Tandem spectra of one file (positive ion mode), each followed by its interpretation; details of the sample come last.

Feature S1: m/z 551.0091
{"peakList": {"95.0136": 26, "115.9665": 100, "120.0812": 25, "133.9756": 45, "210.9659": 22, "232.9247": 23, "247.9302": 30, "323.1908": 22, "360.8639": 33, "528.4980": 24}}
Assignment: Low-mass fragments fit 120.0812 C8H10N+, 95.0136 C5H3O2+. No confident formula. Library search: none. tR 9.0 min.

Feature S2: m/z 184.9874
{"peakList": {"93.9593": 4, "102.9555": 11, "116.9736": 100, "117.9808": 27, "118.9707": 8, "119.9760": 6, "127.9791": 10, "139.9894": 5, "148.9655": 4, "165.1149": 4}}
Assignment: Reads as inorganic or metal-containing ion. tR 8.9 min.

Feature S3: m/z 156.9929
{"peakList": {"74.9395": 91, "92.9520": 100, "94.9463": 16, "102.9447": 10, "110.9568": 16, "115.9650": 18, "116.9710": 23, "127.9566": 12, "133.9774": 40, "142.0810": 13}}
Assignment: Reads as inorganic or metal-containing ion. tR 9.0 min.

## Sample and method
Acquired on: maXis
Run type: blank
Title: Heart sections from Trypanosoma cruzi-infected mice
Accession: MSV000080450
